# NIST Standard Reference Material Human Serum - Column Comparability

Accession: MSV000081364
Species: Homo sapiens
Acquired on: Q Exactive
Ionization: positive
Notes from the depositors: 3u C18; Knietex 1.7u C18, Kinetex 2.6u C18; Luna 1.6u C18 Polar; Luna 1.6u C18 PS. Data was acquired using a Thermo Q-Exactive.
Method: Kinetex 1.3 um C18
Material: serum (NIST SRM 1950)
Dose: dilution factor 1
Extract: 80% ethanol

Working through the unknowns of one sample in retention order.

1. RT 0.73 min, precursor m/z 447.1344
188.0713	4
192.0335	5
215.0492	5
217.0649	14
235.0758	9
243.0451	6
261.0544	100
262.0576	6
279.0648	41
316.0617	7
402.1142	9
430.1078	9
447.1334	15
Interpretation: Candidate ion formulas, none certain: C23H22F3N2O2S+ (95% of fragment height). Top candidate: [M+H]+ of C23H21F3N2O2S. Assuming C23H22F3N2O2S+: peaks explained: 430.1078 C23H19F3NO2S+, 402.1142 C22H19F3NOS+, 316.0617 C14H13F3NO2S+, 243.0451 C12H10F3S+.

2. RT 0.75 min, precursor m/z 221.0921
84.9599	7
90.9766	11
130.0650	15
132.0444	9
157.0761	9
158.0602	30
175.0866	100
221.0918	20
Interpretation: Tentatively Oxindolylalanine, NC(CC1C(=O)Nc2ccccc21)C(=O)O (C11H12N2O3, [M+H]+).
Peak assignments: 221.0918 precursor; 175.0866 C10H11N2O+ (loss of CH2O2); 158.0602 C10H8NO+ (loss of CH5NO2); 157.0761 C10H9N2+ (loss of CH2O2 + H2O); 132.0444 C8H6NO+ (loss of C3H7NO2); 130.0650 C9H8N+ (loss of C2H5NO3)
Structure candidates for C11H12N2O3 [M+H]+, most likely first: 0.63 Oxindolylalanine, NC(CC1C(=O)Nc2ccccc21)C(=O)O; 0.04 O=C(O)C1CC2c3ccccc3NOC2N1; 0.04 2-(3-amino-2-oxo-3,4-dihydro-1H-quinolin-4-yl)acetic acid, NC1C(=O)Nc2ccccc2C1CC(=O)O; 0.03 O=C(O)C1CC2(O)c3ccccc3NC2N1; 0.26 other

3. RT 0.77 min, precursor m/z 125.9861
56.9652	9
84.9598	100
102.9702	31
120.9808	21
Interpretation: Likely calcium adduct ion: CaC3H4NO2+.

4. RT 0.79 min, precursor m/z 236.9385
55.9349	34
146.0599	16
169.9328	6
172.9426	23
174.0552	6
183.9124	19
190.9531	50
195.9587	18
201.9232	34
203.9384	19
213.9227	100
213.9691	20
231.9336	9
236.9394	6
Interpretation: Likely inorganic or metal-containing ion.

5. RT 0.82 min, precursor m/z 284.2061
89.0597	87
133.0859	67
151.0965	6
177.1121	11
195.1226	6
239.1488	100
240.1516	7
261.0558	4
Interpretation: Tentatively 3,6,9,12,15-Pentaoxaheptadecan-1-ol, CCOCCOCCOCCOCCOCCO (C12H26O6, [M+NH4]+). Class: Organooxygen compounds.
Peak assignments: 239.1488 C10H23O6+ (loss of C2H7N); 195.1226 C8H19O5+ (loss of C4H11NO); 151.0965 C6H15O4+; 133.0859 C6H13O3+; 89.0597 C4H9O2+
Structure candidates for C12H26O6 [M+NH4]+, most likely first: 0.55 3,6,9,12,15-Pentaoxaheptadecan-1-ol, CCOCCOCCOCCOCCOCCO; 0.45 other

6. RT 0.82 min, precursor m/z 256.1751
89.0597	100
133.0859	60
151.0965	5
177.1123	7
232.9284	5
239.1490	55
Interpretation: [M+NH4]+ of C10H22O6; probably pentaethylene glycol, OCCOCCOCCOCCOCCO or a near isomer. Class: Organooxygen compounds.
Peak assignments: 239.1490 C10H23O6+ (loss of NH3); 177.1123 C8H17O4+ (loss of C2H9NO2); 151.0965 C6H15O4+; 133.0859 C6H13O3+; 89.0597 C4H9O2+
Structure candidates for C10H22O6 [M+NH4]+, most likely first: 0.45 pentaethylene glycol, OCCOCCOCCOCCOCCO; 0.55 other

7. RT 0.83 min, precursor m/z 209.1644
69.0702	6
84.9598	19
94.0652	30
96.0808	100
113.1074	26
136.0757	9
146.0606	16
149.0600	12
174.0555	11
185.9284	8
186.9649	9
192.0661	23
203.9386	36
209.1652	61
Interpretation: Best ion formula, uncertain: C12H21N2O+.
Peak assignments: 209.1652 precursor; 136.0757 C8H10NO+ (loss of C4H11N); 113.1074 C6H13N2+ (loss of C6H8O); 96.0808 C6H10N+; 94.0652 C6H8N+; 69.0702 C5H9+
Structure candidates for C12H20N2O [M+H]+, most likely first: 0.10 Ammodendrine, CC(=O)N1C=C(C2CCCCN2)CCC1; 0.04 CC(C)=CCN1CC2CCC(C1=O)N2C; 0.86 other

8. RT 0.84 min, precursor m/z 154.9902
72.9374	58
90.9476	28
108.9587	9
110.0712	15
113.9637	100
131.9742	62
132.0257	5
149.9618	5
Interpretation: Likely inorganic or metal-containing ion.

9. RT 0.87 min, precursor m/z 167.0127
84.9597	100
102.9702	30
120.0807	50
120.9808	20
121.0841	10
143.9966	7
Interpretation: Likely calcium adduct ion: CaC5H7N2O2+.

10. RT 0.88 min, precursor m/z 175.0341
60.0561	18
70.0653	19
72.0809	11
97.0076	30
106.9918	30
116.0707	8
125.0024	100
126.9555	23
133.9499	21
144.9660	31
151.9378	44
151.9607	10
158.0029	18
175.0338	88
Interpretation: No confident match or formula.

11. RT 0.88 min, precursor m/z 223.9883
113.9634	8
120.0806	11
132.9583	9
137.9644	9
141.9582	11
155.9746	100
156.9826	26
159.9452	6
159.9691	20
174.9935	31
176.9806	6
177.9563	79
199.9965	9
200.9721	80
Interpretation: Likely inorganic or metal-containing ion.

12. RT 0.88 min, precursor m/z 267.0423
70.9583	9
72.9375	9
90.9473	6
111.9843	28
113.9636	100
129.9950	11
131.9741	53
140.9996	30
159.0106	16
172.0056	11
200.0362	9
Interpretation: Likely iron adduct ion: FeC10H15N2O3+.

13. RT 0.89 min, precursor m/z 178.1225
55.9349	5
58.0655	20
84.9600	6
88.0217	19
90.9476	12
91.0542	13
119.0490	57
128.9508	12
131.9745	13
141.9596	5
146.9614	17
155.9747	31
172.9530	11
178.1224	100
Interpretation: Composition C11H16NO+; not identified further.

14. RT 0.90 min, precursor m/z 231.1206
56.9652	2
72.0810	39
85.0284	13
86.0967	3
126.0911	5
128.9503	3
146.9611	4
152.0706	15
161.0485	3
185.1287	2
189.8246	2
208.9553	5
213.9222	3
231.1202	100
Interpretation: Composition C9H20NaO5+; not identified further. This ion alone may not settle the call.

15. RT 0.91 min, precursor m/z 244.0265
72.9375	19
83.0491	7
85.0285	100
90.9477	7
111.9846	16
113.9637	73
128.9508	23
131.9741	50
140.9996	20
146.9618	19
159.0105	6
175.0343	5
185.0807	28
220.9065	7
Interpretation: Likely inorganic or metal-containing ion.
